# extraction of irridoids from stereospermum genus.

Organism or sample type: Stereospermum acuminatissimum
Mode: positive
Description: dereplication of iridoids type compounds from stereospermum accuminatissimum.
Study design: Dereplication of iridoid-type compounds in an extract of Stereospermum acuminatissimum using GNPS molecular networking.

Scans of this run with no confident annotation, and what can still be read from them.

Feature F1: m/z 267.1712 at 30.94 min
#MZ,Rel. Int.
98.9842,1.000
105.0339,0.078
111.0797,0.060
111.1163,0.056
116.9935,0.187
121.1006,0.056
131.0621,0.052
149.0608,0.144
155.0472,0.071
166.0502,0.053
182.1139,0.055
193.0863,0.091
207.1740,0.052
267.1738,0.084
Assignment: Tentatively Tributyl phosphate, CCCCOP(=O)(OCCCC)OCCCC (C12H27O4P, [M+H]+). Class: Organic phosphoric acids and derivatives. Estimated probability 0.56.
Possible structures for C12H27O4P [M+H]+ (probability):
Tributyl phosphate, CCCCOP(=O)(OCCCC)OCCCC, p=0.56
Triisobutyl phosphate, CC(C)COP(=O)(OCC(C)C)OCC(C)C, p=0.07
none of these, p=0.37
Fragment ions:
m/z 267.1738 C12H28O4P+ (precursor)
m/z 155.0472 C4H12O4P+
m/z 121.1006 C9H13+
m/z 111.1163 C8H15+
m/z 111.0797 C7H11O+
m/z 98.9842 H4O4P+

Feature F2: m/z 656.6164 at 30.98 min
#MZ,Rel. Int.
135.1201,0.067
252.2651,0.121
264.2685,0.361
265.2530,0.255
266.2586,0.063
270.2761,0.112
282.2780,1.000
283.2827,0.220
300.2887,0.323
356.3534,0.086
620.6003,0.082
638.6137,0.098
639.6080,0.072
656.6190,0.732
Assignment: The ion is C40H82NO5+.

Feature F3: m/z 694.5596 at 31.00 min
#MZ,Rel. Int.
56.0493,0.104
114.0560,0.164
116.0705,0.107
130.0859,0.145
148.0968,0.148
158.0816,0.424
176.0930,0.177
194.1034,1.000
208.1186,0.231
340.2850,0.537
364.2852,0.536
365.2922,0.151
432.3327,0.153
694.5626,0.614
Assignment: Fragments with one fitting formula: 158.0816 C7H12NO3+, 148.0968 C6H14NO3+, 130.0859 C6H12NO2+, 116.0705 C5H10NO2+, 56.0493 C3H6N+.

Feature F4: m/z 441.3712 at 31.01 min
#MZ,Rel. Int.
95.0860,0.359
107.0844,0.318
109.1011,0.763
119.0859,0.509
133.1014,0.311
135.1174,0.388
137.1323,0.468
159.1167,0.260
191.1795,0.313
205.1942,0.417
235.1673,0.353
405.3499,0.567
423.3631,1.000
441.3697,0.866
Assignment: Losses from the precursor: H2O to 423.3631. Fragments with one fitting formula: 159.1167 C12H15+, 137.1323 C10H17+, 135.1174 C10H15+, 133.1014 C10H13+, 119.0859 C9H11+, 109.1011 C8H13+, 95.0860 C7H11+.

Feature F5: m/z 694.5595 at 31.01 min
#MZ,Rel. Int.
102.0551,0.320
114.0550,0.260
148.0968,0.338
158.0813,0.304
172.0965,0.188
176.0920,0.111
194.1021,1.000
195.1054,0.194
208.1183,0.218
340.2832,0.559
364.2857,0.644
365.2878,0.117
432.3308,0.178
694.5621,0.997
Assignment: Fragments with one fitting formula: 172.0965 C8H14NO3+, 158.0813 C7H12NO3+, 148.0968 C6H14NO3+, 114.0550 C5H8NO2+, 102.0551 C4H8NO2+.

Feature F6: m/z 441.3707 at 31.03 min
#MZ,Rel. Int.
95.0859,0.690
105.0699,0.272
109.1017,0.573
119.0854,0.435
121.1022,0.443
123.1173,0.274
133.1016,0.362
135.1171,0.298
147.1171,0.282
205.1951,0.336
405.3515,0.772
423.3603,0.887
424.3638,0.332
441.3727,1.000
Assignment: Ion C30H49O2+, likely [M+H]+ of C30H48O2; structure open. Class: Prenol lipids. Estimated probability 0.80.
Fragment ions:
m/z 441.3727 C30H49O2+ (precursor)
m/z 405.3515 C30H45+ (loss of 2 H2O)
m/z 205.1951 C15H25+
m/z 147.1171 C11H15+
m/z 135.1171 C10H15+
m/z 133.1016 C10H13+
m/z 123.1173 C9H15+
m/z 119.0854 C9H11+
m/z 109.1017 C8H13+
m/z 105.0699 C8H9+
m/z 95.0859 C7H11+

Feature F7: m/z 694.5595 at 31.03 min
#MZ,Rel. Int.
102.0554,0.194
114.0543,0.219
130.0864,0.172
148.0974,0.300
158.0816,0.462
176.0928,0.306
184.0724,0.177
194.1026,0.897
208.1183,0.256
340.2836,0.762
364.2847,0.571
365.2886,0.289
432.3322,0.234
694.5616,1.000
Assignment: Fragments with one fitting formula: 158.0816 C7H12NO3+, 148.0974 C6H14NO3+, 130.0864 C6H12NO2+, 102.0554 C4H8NO2+.

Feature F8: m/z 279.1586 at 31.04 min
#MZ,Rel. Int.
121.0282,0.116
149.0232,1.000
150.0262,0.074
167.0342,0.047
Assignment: [M+H]+ of C16H22O4; a weak lead is Dibutyl phthalate, CCCCOC(=O)c1ccccc1C(=O)OCCCC or something close to it. Class: Benzene and substituted derivatives. Estimated probability 0.52.
Possible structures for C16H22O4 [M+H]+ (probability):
Dibutyl phthalate, CCCCOC(=O)c1ccccc1C(=O)OCCCC, p=0.52
Diisobutyl phthalate, CC(C)COC(=O)c1ccccc1C(=O)OCC(C)C, p=0.15
MEHP, CCCCC(CC)COC(=O)c1ccccc1C(=O)O, p=0.03
none of these, p=0.30
Fragment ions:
m/z 167.0342 C8H7O4+
m/z 149.0232 C8H5O3+
m/z 121.0282 C7H5O2+

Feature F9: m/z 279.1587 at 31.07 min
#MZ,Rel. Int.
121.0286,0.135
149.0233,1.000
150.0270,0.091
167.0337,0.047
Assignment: Likely Dibutyl phthalate, CCCCOC(=O)c1ccccc1C(=O)OCCCC or a close isomer (C16H22O4, [M+H]+). Class: Benzene and substituted derivatives. Estimated probability 0.80.
Possible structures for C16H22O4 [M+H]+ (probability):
Dibutyl phthalate, CCCCOC(=O)c1ccccc1C(=O)OCCCC, p=0.80
Diisobutyl phthalate, CC(C)COC(=O)c1ccccc1C(=O)OCC(C)C, p=0.06
none of these, p=0.14
Fragment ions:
m/z 167.0337 C8H7O4+
m/z 149.0233 C8H5O3+
m/z 121.0286 C7H5O2+

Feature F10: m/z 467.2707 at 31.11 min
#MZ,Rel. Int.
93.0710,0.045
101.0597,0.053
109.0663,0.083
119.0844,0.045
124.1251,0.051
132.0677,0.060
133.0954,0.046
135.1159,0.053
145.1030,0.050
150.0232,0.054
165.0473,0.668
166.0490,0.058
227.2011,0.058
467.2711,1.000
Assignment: Ion formula probably C28H39N2O2S+. Estimated probability 0.57.
Possible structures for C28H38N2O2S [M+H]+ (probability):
CC12CCC(O)CC1CCC1C2CCC2(C)C(C(=O)CSc3nc4ccccc4[nH]3)CCC12, p=0.04
C=C(C)C(C)=Cc1cnc(SCC(=O)C2CCC(C)C2(C)CCCC2(C)C=CC(=O)C=C2)[nH]1, p=0.04
CCC(C)(C)c1ccc(OCCCC(=O)Nc2ccc3nc(C)sc3c2)c(C(C)(C)CC)c1, p=0.03
none of these, p=0.89
Fragment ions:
m/z 467.2711 C28H39N2O2S+ (precursor)
m/z 227.2011 C14H27O2+
m/z 165.0473 C8H9N2S+
m/z 135.1159 C10H15+
m/z 101.0597 C5H9O2+

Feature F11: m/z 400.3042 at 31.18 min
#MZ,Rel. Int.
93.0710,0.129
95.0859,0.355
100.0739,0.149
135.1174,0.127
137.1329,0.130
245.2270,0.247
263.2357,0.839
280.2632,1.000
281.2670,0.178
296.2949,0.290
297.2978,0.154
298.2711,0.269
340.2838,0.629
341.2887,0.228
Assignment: Losses from the precursor: C2H4O2 to 340.2838. Fragments with one fitting formula: 137.1329 C10H17+, 135.1174 C10H15+, 95.0859 C7H11+.

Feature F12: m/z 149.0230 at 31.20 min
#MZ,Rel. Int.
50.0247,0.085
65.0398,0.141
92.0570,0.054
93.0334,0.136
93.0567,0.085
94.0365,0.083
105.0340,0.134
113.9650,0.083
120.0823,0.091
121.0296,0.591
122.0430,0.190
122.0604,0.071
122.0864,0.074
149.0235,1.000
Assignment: Losses from the precursor: CO to 121.0296, CO2 to 105.0340. Fragments with one fitting formula: 93.0334 C6H5O+.

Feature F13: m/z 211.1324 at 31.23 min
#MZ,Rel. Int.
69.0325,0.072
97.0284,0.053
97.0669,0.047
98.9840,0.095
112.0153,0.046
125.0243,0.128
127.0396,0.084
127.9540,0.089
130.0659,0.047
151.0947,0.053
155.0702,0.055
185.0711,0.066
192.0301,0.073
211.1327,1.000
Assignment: Losses from the precursor: C4H8 to 155.0702. Fragments with one fitting formula: 155.0702 C8H11O3+, 127.0396 C6H7O3+, 97.0284 C5H5O2+.

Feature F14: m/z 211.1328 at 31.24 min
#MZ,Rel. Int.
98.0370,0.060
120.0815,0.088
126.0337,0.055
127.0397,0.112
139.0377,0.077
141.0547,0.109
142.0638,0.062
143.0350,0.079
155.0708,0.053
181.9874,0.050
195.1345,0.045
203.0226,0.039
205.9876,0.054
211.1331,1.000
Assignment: Losses from the precursor: C4H8 to 155.0708. Fragments with one fitting formula: 155.0708 C8H11O3+, 141.0547 C7H9O3+.

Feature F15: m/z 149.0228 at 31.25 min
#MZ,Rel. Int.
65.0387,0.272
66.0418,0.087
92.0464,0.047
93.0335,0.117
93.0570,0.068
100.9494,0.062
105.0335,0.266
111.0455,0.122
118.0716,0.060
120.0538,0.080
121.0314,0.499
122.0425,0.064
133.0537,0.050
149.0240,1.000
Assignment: The ion is C8H5O3+.
